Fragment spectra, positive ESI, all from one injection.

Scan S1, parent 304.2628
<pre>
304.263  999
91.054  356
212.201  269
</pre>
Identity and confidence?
Fragments with one fitting formula: 91.054 C7H7+. No confident formula. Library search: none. Retention time: 7.1 min.

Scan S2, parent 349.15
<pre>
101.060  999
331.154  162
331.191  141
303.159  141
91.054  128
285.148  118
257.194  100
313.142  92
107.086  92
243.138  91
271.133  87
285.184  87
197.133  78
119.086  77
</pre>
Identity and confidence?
Fragments with one fitting formula: 119.086 C9H11+, 107.086 C8H11+, 101.060 C5H9O2+, 91.054 C7H7+. No confident formula. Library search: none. Retention time: 7.2 min.

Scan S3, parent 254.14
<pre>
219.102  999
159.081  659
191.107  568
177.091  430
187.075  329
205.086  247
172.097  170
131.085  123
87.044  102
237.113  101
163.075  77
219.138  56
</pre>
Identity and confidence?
Fragments with one fitting formula: 172.097 C8H14NO3+, 131.085 C10H11+, 87.044 C4H7O2+. No confident formula. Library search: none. Retention time: 7.2 min.

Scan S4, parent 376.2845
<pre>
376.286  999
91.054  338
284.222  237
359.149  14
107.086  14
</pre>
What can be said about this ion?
Fragments with one fitting formula: 91.054 C7H7+. No confident formula. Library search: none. Retention time: 7.2 min.

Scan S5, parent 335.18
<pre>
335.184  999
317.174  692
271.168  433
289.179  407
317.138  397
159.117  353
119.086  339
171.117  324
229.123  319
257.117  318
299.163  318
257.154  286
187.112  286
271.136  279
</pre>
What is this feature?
Probably not a sample metabolite as such: calcium adduct ion, CaC14H33NO3S+. Estimated probability 0.58. Retention time: 7.3 min.

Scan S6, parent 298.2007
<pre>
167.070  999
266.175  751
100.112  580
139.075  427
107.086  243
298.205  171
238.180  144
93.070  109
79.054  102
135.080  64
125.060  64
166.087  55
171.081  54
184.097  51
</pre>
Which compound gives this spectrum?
Fragments with one fitting formula: 135.080 C9H11O+, 125.060 C7H9O2+, 107.086 C8H11+, 100.112 C6H14N+, 93.070 C7H9+, 79.054 C6H7+. No confident formula. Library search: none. Retention time: 7.3 min.

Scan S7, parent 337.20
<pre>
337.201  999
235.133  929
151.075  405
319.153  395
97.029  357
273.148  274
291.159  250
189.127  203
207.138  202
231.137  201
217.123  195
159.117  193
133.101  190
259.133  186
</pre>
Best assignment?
Fragments with one fitting formula: 159.117 C12H15+, 133.101 C10H13+, 97.029 C5H5O2+. No confident formula. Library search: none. Retention time: 7.3 min.

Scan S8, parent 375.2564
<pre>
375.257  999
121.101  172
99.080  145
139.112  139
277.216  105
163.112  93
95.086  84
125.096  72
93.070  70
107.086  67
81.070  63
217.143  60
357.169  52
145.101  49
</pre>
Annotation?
Fragments with one fitting formula: 163.112 C11H15O+, 145.101 C11H13+, 139.112 C9H15O+, 125.096 C8H13O+, 121.101 C9H13+, 107.086 C8H11+, 99.080 C6H11O+, 95.086 C7H11+, 93.070 C7H9+, 81.070 C6H9+. No confident formula. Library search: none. Retention time: 7.3 min.

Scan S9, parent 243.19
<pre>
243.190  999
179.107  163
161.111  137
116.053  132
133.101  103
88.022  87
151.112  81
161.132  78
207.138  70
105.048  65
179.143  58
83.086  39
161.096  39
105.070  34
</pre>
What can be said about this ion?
Fragments with one fitting formula: 83.086 C6H11+. No confident formula. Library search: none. Retention time: 7.3 min.

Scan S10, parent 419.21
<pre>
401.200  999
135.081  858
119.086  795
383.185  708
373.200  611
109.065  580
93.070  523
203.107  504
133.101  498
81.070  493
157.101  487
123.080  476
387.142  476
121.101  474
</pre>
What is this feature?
Fragments with one fitting formula: 157.101 C12H13+, 135.081 C9H11O+, 133.101 C10H13+, 121.101 C9H13+, 119.086 C9H11+, 109.065 C7H9O+, 93.070 C7H9+, 81.070 C6H9+. No confident formula. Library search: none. Retention time: 7.4 min.

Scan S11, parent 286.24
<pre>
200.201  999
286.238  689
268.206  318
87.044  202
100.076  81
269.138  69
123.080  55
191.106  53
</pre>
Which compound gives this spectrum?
No confident formula. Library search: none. Retention time: 7.4 min.

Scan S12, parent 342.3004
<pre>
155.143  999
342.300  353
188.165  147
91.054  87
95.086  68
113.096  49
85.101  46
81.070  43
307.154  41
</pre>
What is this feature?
Fragments with one fitting formula: 155.143 C10H19O+, 95.086 C7H11+, 91.054 C7H7+. No confident formula. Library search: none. Retention time: 7.4 min.

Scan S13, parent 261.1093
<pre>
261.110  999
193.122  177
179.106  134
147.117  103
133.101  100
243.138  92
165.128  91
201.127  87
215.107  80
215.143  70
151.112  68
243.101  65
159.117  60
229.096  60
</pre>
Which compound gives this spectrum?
Fragments with one fitting formula: 165.128 C11H17O+, 159.117 C12H15+, 151.112 C10H15O+, 147.117 C11H15+, 133.101 C10H13+. No confident formula. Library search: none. Retention time: 7.4 min.

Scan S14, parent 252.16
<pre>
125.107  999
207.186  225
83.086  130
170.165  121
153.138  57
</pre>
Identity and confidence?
Fragments with one fitting formula: 170.165 C9H20N3+, 83.086 C6H11+. No confident formula. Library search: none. Retention time: 7.5 min.

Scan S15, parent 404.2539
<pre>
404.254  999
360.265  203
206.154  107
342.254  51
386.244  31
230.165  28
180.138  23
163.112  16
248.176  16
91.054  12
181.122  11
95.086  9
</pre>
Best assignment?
Fragments with one fitting formula: 91.054 C7H7+. No confident formula. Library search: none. Retention time: 7.5 min.

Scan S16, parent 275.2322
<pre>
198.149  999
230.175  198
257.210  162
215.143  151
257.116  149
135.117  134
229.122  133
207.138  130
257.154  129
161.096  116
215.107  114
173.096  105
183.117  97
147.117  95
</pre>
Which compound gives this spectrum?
No confident formula. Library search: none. Retention time: 7.5 min.

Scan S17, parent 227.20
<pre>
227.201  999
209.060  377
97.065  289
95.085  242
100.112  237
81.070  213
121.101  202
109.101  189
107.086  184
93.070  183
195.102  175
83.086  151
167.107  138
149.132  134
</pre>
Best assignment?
Fragments with one fitting formula: 109.101 C8H13+, 97.065 C6H9O+, 95.085 C7H11+, 83.086 C6H11+, 81.070 C6H9+. No confident formula. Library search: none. Retention time: 7.5 min.

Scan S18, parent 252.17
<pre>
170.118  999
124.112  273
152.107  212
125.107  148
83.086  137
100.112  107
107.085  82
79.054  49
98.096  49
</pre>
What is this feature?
Fragments with one fitting formula: 152.107 C9H14NO+, 125.107 C7H13N2+, 124.112 C8H14N+, 107.085 C8H11+, 100.112 C6H14N+, 83.086 C6H11+. No confident formula. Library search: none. Retention time: 7.6 min.

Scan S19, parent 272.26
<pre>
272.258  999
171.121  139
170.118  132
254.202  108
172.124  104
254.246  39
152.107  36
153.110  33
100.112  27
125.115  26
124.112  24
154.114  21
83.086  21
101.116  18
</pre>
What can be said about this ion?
Fragments with one fitting formula: 100.112 C6H14N+, 83.086 C6H11+. No confident formula. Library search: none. Retention time: 7.6 min.

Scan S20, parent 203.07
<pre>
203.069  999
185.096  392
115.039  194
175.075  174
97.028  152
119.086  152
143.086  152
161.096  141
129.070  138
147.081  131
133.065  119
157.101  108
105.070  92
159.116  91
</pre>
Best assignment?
Fragments with one fitting formula: 143.086 C11H11+, 129.070 C10H9+, 105.070 C8H9+, 97.028 C5H5O2+. No confident formula. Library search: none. Retention time: 7.6 min.

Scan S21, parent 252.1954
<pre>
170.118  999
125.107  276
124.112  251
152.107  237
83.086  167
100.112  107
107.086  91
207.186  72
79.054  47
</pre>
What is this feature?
Fragments with one fitting formula: 170.118 C9H16NO2+, 152.107 C9H14NO+, 124.112 C8H14N+, 107.086 C8H11+, 100.112 C6H14N+, 83.086 C6H11+. No confident formula. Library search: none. Retention time: 7.6 min.

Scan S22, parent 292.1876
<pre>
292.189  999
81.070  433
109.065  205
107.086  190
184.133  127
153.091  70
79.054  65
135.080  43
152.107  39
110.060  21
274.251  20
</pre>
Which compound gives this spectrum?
Fragments with one fitting formula: 109.065 C7H9O+, 107.086 C8H11+, 81.070 C6H9+, 79.054 C6H7+. No confident formula. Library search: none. Retention time: 7.6 min.

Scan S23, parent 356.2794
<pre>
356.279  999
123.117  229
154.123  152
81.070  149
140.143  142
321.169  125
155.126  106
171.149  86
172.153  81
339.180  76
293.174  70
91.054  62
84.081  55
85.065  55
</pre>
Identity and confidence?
Fragments with one fitting formula: 154.123 C9H16NO+, 140.143 C9H18N+, 123.117 C9H15+, 91.054 C7H7+, 85.065 C5H9O+, 84.081 C5H10N+, 81.070 C6H9+. No confident formula. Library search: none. Retention time: 7.6 min.

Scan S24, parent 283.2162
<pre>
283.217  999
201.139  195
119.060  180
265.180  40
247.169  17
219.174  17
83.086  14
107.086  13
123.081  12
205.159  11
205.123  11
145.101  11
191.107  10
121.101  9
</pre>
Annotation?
Fragments with one fitting formula: 145.101 C11H13+, 119.060 C7H7N2+, 107.086 C8H11+, 83.086 C6H11+. No confident formula. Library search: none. Retention time: 7.7 min.

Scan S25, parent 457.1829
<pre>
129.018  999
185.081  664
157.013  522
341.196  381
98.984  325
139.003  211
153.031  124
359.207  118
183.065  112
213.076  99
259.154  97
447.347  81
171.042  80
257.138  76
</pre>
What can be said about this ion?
No confident formula. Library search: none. Retention time: 7.7 min.

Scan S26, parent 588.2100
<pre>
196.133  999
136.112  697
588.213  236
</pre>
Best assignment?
Fragments with one fitting formula: 136.112 C9H14N+. No confident formula. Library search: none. Retention time: 7.8 min.

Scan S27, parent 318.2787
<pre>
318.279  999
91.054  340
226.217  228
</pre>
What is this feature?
Fragments with one fitting formula: 91.054 C7H7+. No confident formula. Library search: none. Retention time: 7.8 min.

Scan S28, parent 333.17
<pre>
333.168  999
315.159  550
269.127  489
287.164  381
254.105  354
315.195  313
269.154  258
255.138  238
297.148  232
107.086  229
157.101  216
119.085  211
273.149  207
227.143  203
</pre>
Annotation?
Fragments with one fitting formula: 157.101 C12H13+, 119.085 C9H11+, 107.086 C8H11+. No confident formula. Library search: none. Retention time: 7.8 min.

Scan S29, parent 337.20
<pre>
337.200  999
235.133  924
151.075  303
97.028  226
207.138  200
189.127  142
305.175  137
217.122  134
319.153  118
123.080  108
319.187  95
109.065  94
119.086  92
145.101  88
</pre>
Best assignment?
Fragments with one fitting formula: 145.101 C11H13+, 119.086 C9H11+, 97.028 C5H5O2+. No confident formula. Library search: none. Retention time: 7.8 min.

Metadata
Source given for the study: environmental samples
Mass spectrometer: Q Exactive
Preparation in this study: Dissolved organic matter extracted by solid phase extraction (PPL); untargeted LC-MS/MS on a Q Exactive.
This injection: setting: coral reef incubation experiment; extract: solid phase extraction PPL; material: coral reef dissolved organic matter (PPL extract)
Dataset: Coral reef DOM - REACTOME Hawaii 2017
Repository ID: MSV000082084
